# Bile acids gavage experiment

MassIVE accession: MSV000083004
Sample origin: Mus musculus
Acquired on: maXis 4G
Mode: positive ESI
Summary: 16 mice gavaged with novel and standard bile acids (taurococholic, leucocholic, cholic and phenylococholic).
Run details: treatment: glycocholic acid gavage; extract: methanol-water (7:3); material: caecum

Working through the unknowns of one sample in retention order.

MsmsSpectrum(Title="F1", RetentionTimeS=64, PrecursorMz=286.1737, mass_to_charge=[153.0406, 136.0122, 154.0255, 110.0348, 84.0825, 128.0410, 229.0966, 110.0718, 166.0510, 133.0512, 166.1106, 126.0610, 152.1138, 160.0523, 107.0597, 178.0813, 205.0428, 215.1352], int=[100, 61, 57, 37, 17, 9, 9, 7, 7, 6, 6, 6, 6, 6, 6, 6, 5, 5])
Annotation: By mass alone: 107.0597 C6H7N2+.

MsmsSpectrum(Title="F2", RetentionTimeS=73, PrecursorMz=295.1272, mass_to_charge=[120.0813, 103.0556, 105.0709, 234.1116, 130.0638, 132.0802, 91.0538, 134.0980, 144.0786, 93.0689, 166.0729, 167.0570, 87.0329, 107.0483, 119.0709, 84.0443, 131.0580, 79.0555], int=[100, 77, 33, 26, 24, 24, 23, 14, 14, 14, 13, 12, 12, 11, 11, 11, 10, 10], assignment=["C8H10N+ (C6H9NO5 lost)", "", "C8H9+ (C6H10N2O5 lost)", "C13H16NO3+ (CH3NO2 lost)", "", "C9H10N+ (C5H9NO5 lost)", "C7H7+", "", "", "C7H9+", "C8H10N2O2+•", "C8H9NO3+•", "", "C7H7O+ (C7H12N2O4 lost)", "C5H11O3+ (C9H8N2O2 lost)", "C4H6NO+", "", ""])
Annotation: Tentatively NC(=O)CCC(NC(Cc1ccccc1)C(=O)O)C(=O)O (C14H18N2O5, [M+H]+).
Candidates for C14H18N2O5 [M+H]+, with the chance of each: NC(=O)CCC(NC(Cc1ccccc1)C(=O)O)C(=O)O 0.54 | Glutamylphenylalanine, NC(CCC(=O)NC(Cc1ccccc1)C(=O)O)C(=O)O 0.05 | CC(CO)(C(N)=O)C(=O)NC(Cc1ccccc1)C(=O)O 0.05 | other 0.36

MsmsSpectrum(Title="F3", RetentionTimeS=105, PrecursorMz=253.1171, mass_to_charge=[120.0805, 103.0550, 137.0462, 121.0829, 97.0805, 166.0862, 133.0896, 93.0687, 104.0557, 117.0395, 104.1029, 105.0730, 144.0817, 145.0752, 130.0823, 184.0719, 185.1051, 110.0712], int=[100, 36, 13, 11, 7, 7, 5, 5, 5, 5, 4, 4, 4, 4, 4, 4, 4, 3], assignment=["C8H10N+ (C4H7NO4 lost)", "C8H7+ (C4H10N2O4 lost)", "C7H7NO2+•", "", "", "C9H12NO2+ (C3H5NO2 lost)", "", "", "", "", "", "", "", "", "", "", "", ""])
Annotation: [M+H]+ of C12H16N2O4; probably H-Phe-Ser-OH, NC(Cc1ccccc1)C(=O)NC(CO)C(=O)O or a near isomer.
Candidates for C12H16N2O4 [M+H]+, with the chance of each: H-Phe-Ser-OH, NC(Cc1ccccc1)C(=O)NC(CO)C(=O)O 0.71 | other 0.29
